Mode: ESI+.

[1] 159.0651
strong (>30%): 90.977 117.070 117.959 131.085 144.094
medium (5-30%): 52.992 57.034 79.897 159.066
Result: Ion formula probably C7H11O4+. This scan alone may not settle the call. RT = 259 s

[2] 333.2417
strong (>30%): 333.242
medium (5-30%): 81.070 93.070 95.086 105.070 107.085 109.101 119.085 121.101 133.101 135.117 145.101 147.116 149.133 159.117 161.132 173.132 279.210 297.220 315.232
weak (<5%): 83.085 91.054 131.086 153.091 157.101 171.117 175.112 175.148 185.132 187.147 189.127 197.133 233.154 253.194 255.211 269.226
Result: [M+H]+ of C21H32O3; a weak lead is Alfaxalone, CC(=O)C1CCC2C3CCC4CC(O)CCC4(C)C3C(=O)CC12C or something close to it. RT = 259 s.
Peak assignments: m/z 81.070 C6H9+; m/z 83.085 C6H11+; m/z 91.054 C7H7+; m/z 93.070 C7H9+; m/z 95.086 C7H11+; m/z 105.070 C8H9+; m/z 107.085 C8H11+; m/z 109.101 C8H13+; m/z 119.085 C9H11+; m/z 121.101 C9H13+; m/z 131.086 C10H11+; m/z 133.101 C10H13+; m/z 135.117 C10H15+; m/z 145.101 C11H13+; m/z 147.116 C11H15+; m/z 149.133 C11H17+; m/z 153.091 C9H13O2+; m/z 157.101 C12H13+; m/z 159.117 C12H15+; m/z 161.132 C12H17+; m/z 171.117 C13H15+; m/z 173.132 C13H17+; m/z 175.112 C12H15O+; m/z 175.148 C13H19+; m/z 185.132 C14H17+; m/z 187.147 C14H19+; m/z 189.127 C13H17O+; m/z 233.154 C15H21O2+; m/z 255.211 C19H27+; m/z 269.226 C20H29+; m/z 279.210 C21H27+; m/z 297.220 C21H29O+; m/z 315.232 C21H31O2+; m/z 333.242 precursor
Structure candidates for C21H32O3 [M+H]+, most likely first: Alfaxalone, CC(=O)C1CCC2C3CCC4CC(O)CCC4(C)C3C(=O)CC12C, p=0.44; CC(=O)C1CCC2C3CCC4CC(O)CCC4(C)C3C3OC3C12C, p=0.07; CC(=O)C1CCC2C3CCC4CC(O)CCC4(C)C34OC4CC12C, p=0.05; CC1OC2C(=O)C3C(CCC4CC(O)CCC43C)C3CCC1C23C, p=0.05; CC(=O)C1CCC2C3CCC4CCC(O)CC4(C)C3C(=O)CC12C, p=0.05; something else, p=0.34

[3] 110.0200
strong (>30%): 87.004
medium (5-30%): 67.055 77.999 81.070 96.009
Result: Not annotated. RT = 286 s

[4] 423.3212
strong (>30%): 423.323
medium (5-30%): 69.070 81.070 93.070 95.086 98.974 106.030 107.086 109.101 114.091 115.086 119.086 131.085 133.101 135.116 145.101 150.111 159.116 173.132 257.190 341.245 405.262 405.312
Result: Likely formula C24H42N2O4 ([M+H]+, ion C24H43N2O4+). This scan alone may not settle the call. RT = 290 s.
Peak assignments: m/z 69.070 C5H9+; m/z 81.070 C6H9+; m/z 93.070 C7H9+; m/z 95.086 C7H11+; m/z 107.086 C8H11+; m/z 109.101 C8H13+; m/z 114.091 C6H12NO+; m/z 115.086 C5H11N2O+; m/z 119.086 C9H11+; m/z 131.085 C10H11+; m/z 133.101 C10H13+; m/z 145.101 C11H13+; m/z 159.116 C12H15+; m/z 173.132 C13H17+; m/z 405.312 C24H41N2O3+; m/z 423.323 precursor

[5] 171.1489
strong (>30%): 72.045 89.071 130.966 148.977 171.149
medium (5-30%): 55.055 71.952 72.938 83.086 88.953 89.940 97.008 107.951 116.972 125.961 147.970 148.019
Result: Ion formula probably C9H19N2O+. RT = 286 s

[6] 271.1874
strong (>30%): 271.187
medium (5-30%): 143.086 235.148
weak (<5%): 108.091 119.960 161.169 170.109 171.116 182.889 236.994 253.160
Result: Not annotated. RT = 278 s

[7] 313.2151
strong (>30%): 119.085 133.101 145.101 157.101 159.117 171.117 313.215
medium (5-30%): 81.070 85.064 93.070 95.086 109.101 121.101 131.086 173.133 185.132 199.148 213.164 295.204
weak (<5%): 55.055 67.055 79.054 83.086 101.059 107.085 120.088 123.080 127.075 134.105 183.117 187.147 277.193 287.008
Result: Ion formula probably C21H29O2+. RT = 270 s.
Peak assignments: m/z 55.055 C4H7+; m/z 67.055 C5H7+; m/z 79.054 C6H7+; m/z 81.070 C6H9+; m/z 83.086 C6H11+; m/z 85.064 C5H9O+; m/z 93.070 C7H9+; m/z 95.086 C7H11+; m/z 101.059 C5H9O2+; m/z 107.085 C8H11+; m/z 109.101 C8H13+; m/z 119.085 C9H11+; m/z 121.101 C9H13+; m/z 123.080 C8H11O+; m/z 127.075 C7H11O2+; m/z 131.086 C10H11+; m/z 133.101 C10H13+; m/z 145.101 C11H13+; m/z 157.101 C12H13+; m/z 159.117 C12H15+; m/z 171.117 C13H15+; m/z 173.133 C13H17+; m/z 183.117 C14H15+; m/z 185.132 C14H17+; m/z 187.147 C14H19+; m/z 199.148 C15H19+; m/z 213.164 C16H21+; m/z 313.215 precursor

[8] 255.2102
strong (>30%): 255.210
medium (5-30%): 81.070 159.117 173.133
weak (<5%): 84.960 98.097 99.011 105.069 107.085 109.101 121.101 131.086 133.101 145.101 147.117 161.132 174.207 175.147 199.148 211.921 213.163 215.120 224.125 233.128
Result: [M+H-2H2O]+ of C19H30O2; a weak lead is androst-5-en-3beta,17beta-diol, CC12CCC(O)CC1=CCC1C2CCC2(C)C(O)CCC12 or something close to it. Class: Steroids and steroid derivatives. RT = 273 s.
Peak assignments: m/z 81.070 C6H9+; m/z 105.069 C8H9+; m/z 107.085 C8H11+; m/z 109.101 C8H13+; m/z 121.101 C9H13+; m/z 131.086 C10H11+; m/z 133.101 C10H13+; m/z 145.101 C11H13+; m/z 147.117 C11H15+; m/z 159.117 C12H15+; m/z 161.132 C12H17+; m/z 173.133 C13H17+; m/z 175.147 C13H19+; m/z 199.148 C15H19+; m/z 213.163 C16H21+; m/z 255.210 precursor
Structure candidates for C19H30O2 [M+H-2H2O]+, most likely first: androst-5-en-3beta,17beta-diol, CC12CCC(O)CC1=CCC1C2CCC2(C)C(O)CCC12, p=0.37; CC12C=CCC1C1C(O)CC3CC(O)CCC3(C)C1CC2, p=0.13; Cetadiol, CC12CCC3C(CC=C4CC(O)CCC43C)C1CC(O)C2, p=0.05; something else, p=0.45

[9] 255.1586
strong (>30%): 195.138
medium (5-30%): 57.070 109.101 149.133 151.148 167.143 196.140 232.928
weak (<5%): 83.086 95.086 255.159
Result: Likely formula C14H22O4 ([M+H]+, ion C14H23O4+). RT = 286 s.
Peak assignments: m/z 57.070 C4H9+; m/z 83.086 C6H11+; m/z 95.086 C7H11+; m/z 109.101 C8H13+; m/z 149.133 C11H17+; m/z 151.148 C11H19+; m/z 167.143 C11H19O+; m/z 195.138 C12H19O2+; m/z 255.159 precursor

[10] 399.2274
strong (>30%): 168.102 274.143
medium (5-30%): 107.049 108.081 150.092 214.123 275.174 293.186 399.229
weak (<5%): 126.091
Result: Likely formula C23H30N2O4 ([M+H]+, ion C23H31N2O4+). RT = 275 s.
Peak assignments: m/z 107.049 C7H7O+; m/z 108.081 C7H10N+; m/z 126.091 C7H12NO+; m/z 150.092 C9H12NO+; m/z 168.102 C9H14NO2+; m/z 214.123 C14H16NO+; m/z 274.143 C16H20NO3+; m/z 293.186 C16H25N2O3+; m/z 399.229 precursor

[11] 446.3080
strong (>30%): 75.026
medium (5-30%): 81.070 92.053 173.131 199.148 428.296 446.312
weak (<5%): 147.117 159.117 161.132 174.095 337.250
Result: Ion formula probably C27H44NO2S+. RT = 281 s.
Peak assignments: m/z 75.026 C3H7S+; m/z 81.070 C6H9+; m/z 92.053 C3H10NS+; m/z 147.117 C11H15+; m/z 159.117 C12H15+; m/z 161.132 C12H17+; m/z 174.095 C8H16NOS+; m/z 199.148 C15H19+; m/z 428.296 C27H42NOS+; m/z 446.312 precursor
Structure candidates, most likely first: CSCCNC(=O)CCC(C)C1CCC2C3C(O)C(O)C4CC(O)CCC4(C)C3CCC12C as [M+H-2H2O]+, p=0.17; CSCCNC(=O)CCC(C)C1CCC2C3C(O)CC4CC(=O)CCC4(C)C3CCC12C as [M+H-H2O]+ (in silico), p=0.06; something else, p=0.77

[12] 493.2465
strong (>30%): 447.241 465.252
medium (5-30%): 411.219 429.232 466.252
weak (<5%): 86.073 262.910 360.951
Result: Candidate ion formulas, none certain: C23H41O9S+ (score 0.14, explains 80%). Neutral losses: CO to 465.252, CH2O2 to 447.241, CH2O2 + H2O to 429.232. RT = 281 s

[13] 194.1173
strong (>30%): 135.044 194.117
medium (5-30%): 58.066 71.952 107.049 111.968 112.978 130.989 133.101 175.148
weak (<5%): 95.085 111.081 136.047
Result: Likely formula C11H16NO2 ([M]+, ion C11H16NO2+). RT = 284 s.
Peak assignments: m/z 58.066 C3H8N+; m/z 95.085 C7H11+; m/z 107.049 C7H7O+; m/z 111.081 C7H11O+; m/z 133.101 C10H13+; m/z 135.044 C8H7O2+; m/z 194.117 precursor
Structure candidates for C11H16NO2 [M]+, most likely first: (4-carboxyphenyl)methyl-trimethylazanium, C[N+](C)(C)Cc1ccc(C(=O)O)cc1, p=0.48; (3-carboxyphenyl)methyl-trimethylazanium, C[N+](C)(C)Cc1cccc(C(=O)O)c1, p=0.03; something else, p=0.49

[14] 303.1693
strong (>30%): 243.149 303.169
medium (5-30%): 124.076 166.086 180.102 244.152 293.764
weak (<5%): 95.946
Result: [M+H]+ of C17H22N2O3; a weak lead is CCC1=C(C)C(=O)NC1=Cc1[nH]c(C)c(CCC(=O)O)c1C or something close to it. Class: Tetrapyrroles and derivatives. RT = 274 s.
Peak assignments: m/z 124.076 C7H10NO+; m/z 166.086 C9H12NO2+; m/z 180.102 C10H14NO2+; m/z 243.149 C15H19N2O+; m/z 303.169 precursor
Structure candidates for C17H22N2O3 [M+H]+, most likely first: CCC1=C(C)C(=O)NC1=Cc1[nH]c(C)c(CCC(=O)O)c1C, p=0.29; CCC1=C(CC)C(=Cc2[nH]cc(CCC(=O)O)c2C)NC1=O, p=0.05; CCC1=C(C)C(=O)NC1=Cc1cc(C)c(CCCC(=O)O)[nH]1, p=0.04; something else, p=0.62

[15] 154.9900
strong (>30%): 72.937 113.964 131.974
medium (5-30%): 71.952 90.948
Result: Likely inorganic or metal-containing ion. RT = 269 s

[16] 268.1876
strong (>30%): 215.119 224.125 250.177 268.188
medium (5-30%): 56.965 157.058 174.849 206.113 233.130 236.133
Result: Ion formula probably C13H27NNaO3+. This scan alone may not settle the call. RT = 283 s.
Peak assignments: m/z 224.125 C10H19NNaO3+; m/z 250.177 C13H25NNaO2+; m/z 268.188 precursor

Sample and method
Organism: Rattus norvegicus
Acquired on: Q Exactive
Study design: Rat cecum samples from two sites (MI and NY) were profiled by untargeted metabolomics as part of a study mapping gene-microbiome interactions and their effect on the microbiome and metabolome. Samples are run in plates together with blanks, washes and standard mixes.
Sample: material: cecum; setting: site NY; method: C18 reverse phase, positive mode, Q Exactive; extract: 50% MeOH
Title: CMI - SEED - Cecum Metabolomics
